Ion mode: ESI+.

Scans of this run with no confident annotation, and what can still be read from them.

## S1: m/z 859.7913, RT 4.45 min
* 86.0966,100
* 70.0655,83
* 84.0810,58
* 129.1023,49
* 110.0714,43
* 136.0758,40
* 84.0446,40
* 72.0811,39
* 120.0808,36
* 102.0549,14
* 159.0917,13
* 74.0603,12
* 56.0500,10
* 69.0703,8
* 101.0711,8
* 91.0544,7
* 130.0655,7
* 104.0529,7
Small ions: 129.1023 C6H13N2O+, 110.0714 C5H8N3+, 86.0966 C5H12N+, 84.0810 C5H10N+, 70.0655 C4H8N+. Possible markers: 110.0714 (histidine immonium), 86.0966 (leucine or isoleucine immonium), 84.0810 (lysine or pipecolate immonium).

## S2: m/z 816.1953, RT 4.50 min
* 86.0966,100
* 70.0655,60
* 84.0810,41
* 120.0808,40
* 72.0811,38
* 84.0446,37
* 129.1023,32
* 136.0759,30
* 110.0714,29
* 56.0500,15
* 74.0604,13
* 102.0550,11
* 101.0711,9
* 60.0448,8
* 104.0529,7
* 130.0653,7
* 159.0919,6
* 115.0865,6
Small ions: 120.0808 C8H10N+, 86.0966 C5H12N+, 84.0810 C5H10N+, 72.0811 C4H10N+, 70.0655 C4H8N+. Possible markers: 120.0808 (phenylalanine immonium), 86.0966 (leucine or isoleucine immonium), 84.0810 (lysine or pipecolate immonium).

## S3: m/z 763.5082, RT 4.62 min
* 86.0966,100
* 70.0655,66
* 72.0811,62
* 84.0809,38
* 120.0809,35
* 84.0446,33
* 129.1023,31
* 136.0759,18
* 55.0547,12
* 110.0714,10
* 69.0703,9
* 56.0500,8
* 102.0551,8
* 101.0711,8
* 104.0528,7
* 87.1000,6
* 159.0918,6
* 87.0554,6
Small ions: 120.0809 C8H10N+, 86.0966 C5H12N+, 84.0809 C5H10N+, 72.0811 C4H10N+, 70.0655 C4H8N+. Possible markers: 120.0809 (phenylalanine immonium), 86.0966 (leucine or isoleucine immonium), 84.0809 (lysine or pipecolate immonium).

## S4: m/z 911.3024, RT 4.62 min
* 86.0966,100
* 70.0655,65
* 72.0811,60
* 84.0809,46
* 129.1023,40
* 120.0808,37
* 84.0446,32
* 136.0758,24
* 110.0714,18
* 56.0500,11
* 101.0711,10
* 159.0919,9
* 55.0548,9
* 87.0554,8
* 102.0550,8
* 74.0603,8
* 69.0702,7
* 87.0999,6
Small ions: 129.1023 C6H13N2O+, 86.0966 C5H12N+, 84.0809 C5H10N+, 72.0811 C4H10N+, 70.0655 C4H8N+. Possible markers: 86.0966 (leucine or isoleucine immonium), 84.0809 (lysine or pipecolate immonium), 70.0655 (proline immonium).

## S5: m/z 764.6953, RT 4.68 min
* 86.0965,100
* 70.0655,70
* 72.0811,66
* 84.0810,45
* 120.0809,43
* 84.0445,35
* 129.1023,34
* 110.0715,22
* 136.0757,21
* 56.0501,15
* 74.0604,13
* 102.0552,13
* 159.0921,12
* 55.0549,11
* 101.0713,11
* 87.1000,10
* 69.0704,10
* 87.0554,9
Small ions: 120.0809 C8H10N+, 86.0965 C5H12N+, 84.0810 C5H10N+, 72.0811 C4H10N+, 70.0655 C4H8N+. Possible markers: 120.0809 (phenylalanine immonium), 86.0965 (leucine or isoleucine immonium), 84.0810 (lysine or pipecolate immonium).

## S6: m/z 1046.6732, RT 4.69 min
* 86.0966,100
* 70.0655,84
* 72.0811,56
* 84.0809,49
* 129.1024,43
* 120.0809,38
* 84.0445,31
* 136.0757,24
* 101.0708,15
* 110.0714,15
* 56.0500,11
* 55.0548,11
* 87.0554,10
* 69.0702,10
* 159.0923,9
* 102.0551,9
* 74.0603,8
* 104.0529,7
Small ions: 129.1024 C6H13N2O+, 86.0966 C5H12N+, 84.0809 C5H10N+, 72.0811 C4H10N+, 70.0655 C4H8N+. Possible markers: 86.0966 (leucine or isoleucine immonium), 84.0809 (lysine or pipecolate immonium), 70.0655 (proline immonium).

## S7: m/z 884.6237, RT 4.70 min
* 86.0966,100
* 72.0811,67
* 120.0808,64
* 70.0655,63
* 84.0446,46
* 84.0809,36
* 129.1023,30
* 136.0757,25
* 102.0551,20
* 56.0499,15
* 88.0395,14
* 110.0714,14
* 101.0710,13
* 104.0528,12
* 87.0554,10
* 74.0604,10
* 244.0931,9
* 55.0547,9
Small ions: 120.0808 C8H10N+, 86.0966 C5H12N+, 84.0446 C4H6NO+, 72.0811 C4H10N+, 70.0655 C4H8N+. Possible markers: 120.0808 (phenylalanine immonium), 86.0966 (leucine or isoleucine immonium), 84.0446 (glutamate or glutamine fragment).

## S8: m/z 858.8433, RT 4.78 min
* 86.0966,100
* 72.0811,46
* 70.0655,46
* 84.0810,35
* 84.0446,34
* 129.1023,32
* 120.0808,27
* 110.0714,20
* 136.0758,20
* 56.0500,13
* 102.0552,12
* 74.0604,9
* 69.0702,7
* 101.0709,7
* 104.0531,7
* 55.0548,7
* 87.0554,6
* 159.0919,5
Small ions: 86.0966 C5H12N+, 84.0810 C5H10N+, 84.0446 C4H6NO+, 72.0811 C4H10N+, 70.0655 C4H8N+. Possible markers: 86.0966 (leucine or isoleucine immonium), 84.0810 (lysine or pipecolate immonium), 84.0446 (glutamate or glutamine fragment).

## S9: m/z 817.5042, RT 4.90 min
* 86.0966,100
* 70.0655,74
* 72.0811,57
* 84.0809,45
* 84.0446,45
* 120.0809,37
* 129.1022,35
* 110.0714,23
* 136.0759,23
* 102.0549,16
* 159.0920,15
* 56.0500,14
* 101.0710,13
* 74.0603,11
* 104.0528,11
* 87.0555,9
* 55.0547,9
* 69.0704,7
Small ions: 86.0966 C5H12N+, 84.0809 C5H10N+, 84.0446 C4H6NO+, 72.0811 C4H10N+, 70.0655 C4H8N+. Possible markers: 86.0966 (leucine or isoleucine immonium), 84.0809 (lysine or pipecolate immonium), 84.0446 (glutamate or glutamine fragment).

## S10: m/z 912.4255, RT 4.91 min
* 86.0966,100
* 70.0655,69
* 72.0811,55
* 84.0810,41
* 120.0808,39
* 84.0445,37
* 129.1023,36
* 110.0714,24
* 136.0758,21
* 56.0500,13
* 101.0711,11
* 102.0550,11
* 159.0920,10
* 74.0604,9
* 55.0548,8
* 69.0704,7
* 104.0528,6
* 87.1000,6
Small ions: 120.0808 C8H10N+, 86.0966 C5H12N+, 84.0810 C5H10N+, 72.0811 C4H10N+, 70.0655 C4H8N+. Possible markers: 120.0808 (phenylalanine immonium), 86.0966 (leucine or isoleucine immonium), 84.0810 (lysine or pipecolate immonium).

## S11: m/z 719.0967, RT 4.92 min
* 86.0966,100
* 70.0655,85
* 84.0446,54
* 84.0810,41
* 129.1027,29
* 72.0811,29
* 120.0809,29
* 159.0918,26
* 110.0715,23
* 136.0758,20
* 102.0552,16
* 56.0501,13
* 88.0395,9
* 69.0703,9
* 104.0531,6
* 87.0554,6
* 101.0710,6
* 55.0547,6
Small ions: 129.1027 C6H13N2O+, 86.0966 C5H12N+, 84.0810 C5H10N+, 84.0446 C4H6NO+, 70.0655 C4H8N+. Possible markers: 86.0966 (leucine or isoleucine immonium), 84.0810 (lysine or pipecolate immonium), 84.0446 (glutamate or glutamine fragment).

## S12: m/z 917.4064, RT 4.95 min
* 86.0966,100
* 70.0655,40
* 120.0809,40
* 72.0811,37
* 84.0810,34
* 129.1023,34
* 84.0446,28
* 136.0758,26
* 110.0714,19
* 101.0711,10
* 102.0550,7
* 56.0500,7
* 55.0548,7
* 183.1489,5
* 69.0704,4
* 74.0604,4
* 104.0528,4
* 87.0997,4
Small ions: 120.0809 C8H10N+, 86.0966 C5H12N+, 84.0810 C5H10N+, 72.0811 C4H10N+, 70.0655 C4H8N+. Possible markers: 120.0809 (phenylalanine immonium), 86.0966 (leucine or isoleucine immonium), 84.0810 (lysine or pipecolate immonium).

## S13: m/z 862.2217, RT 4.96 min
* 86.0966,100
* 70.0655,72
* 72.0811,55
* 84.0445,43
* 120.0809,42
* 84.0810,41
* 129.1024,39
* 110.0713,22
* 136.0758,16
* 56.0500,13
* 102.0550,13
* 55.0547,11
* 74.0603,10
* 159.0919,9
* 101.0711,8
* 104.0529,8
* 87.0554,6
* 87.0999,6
Small ions: 120.0809 C8H10N+, 86.0966 C5H12N+, 84.0445 C4H6NO+, 72.0811 C4H10N+, 70.0655 C4H8N+. Possible markers: 120.0809 (phenylalanine immonium), 86.0966 (leucine or isoleucine immonium), 84.0445 (glutamate or glutamine fragment).

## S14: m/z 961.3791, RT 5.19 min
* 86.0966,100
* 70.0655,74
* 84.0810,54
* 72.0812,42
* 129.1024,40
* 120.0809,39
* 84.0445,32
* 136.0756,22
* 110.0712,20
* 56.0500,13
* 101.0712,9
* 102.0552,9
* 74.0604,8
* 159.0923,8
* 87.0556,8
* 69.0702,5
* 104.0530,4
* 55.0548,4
Small ions: 129.1024 C6H13N2O+, 86.0966 C5H12N+, 84.0810 C5H10N+, 72.0812 C4H10N+, 70.0655 C4H8N+. Possible markers: 86.0966 (leucine or isoleucine immonium), 84.0810 (lysine or pipecolate immonium), 70.0655 (proline immonium).

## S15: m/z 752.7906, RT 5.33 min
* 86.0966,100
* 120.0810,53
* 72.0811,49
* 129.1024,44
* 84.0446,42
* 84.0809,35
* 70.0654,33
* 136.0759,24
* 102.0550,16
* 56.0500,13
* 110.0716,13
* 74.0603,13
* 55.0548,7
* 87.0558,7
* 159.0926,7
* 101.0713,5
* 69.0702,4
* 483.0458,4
Small ions: 129.1024 C6H13N2O+, 120.0810 C8H10N+, 86.0966 C5H12N+, 84.0446 C4H6NO+, 72.0811 C4H10N+. Possible markers: 120.0810 (phenylalanine immonium), 86.0966 (leucine or isoleucine immonium), 84.0446 (glutamate or glutamine fragment).

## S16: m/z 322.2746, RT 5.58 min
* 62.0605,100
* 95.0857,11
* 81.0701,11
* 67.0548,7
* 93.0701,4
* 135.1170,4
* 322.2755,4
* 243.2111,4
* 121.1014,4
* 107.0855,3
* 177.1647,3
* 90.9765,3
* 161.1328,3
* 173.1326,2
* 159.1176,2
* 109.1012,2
A weak lead: NAE 18:3, C20H35NO2, [M+H]+.

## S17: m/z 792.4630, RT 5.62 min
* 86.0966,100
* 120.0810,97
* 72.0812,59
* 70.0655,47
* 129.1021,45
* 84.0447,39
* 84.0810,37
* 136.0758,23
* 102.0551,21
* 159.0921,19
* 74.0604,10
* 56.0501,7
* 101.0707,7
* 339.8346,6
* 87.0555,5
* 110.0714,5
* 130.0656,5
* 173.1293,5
Ion formula probably C37H62N9O10+.

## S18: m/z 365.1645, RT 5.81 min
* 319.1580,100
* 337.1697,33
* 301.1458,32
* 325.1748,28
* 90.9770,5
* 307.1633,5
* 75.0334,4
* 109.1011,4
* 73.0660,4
Ranked ion formulas (unconfirmed): C17H25N4O3S+ 0.20. Mass differences fit CO to 337.1697.

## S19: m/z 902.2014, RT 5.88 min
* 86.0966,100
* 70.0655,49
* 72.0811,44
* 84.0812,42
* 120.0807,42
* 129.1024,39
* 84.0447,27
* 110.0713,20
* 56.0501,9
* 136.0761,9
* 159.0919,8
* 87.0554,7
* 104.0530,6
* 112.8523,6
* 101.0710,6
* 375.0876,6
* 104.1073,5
Small ions: 120.0807 C8H10N+, 86.0966 C5H12N+, 84.0812 C5H10N+, 72.0811 C4H10N+, 70.0655 C4H8N+. Possible markers: 120.0807 (phenylalanine immonium), 86.0966 (leucine or isoleucine immonium), 84.0812 (lysine or pipecolate immonium).

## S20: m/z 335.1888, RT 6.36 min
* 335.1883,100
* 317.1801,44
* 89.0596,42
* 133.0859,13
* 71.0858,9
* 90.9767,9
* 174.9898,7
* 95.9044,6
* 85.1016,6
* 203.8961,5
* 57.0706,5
Small ions: 133.0859 C6H13O3+, 89.0596 C4H9O2+, 85.1016 C6H13+, 71.0858 C5H11+, 57.0706 C4H9+. Possible markers: 133.0859 (polyethylene glycol unit), 89.0596 (polyethylene glycol unit).

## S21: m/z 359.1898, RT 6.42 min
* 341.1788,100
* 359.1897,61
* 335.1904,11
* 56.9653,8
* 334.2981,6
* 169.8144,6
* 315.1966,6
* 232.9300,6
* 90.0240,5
Ranked ion formulas (unconfirmed): C19H27N4OS+ 0.64. Top candidate: [M+H]+ of C19H26N4OS. Mass differences fit H2O to 341.1788.

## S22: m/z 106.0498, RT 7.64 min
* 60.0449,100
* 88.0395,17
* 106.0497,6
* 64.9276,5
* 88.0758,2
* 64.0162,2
[M+H]+ of C3H7NO3; best candidate, uncertain: SERINE, NC(CO)C(=O)O. Class: Carboxylic acids and derivatives.
Chance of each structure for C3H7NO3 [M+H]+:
- 0.62 SERINE, NC(CO)C(=O)O
- 0.38 none of these
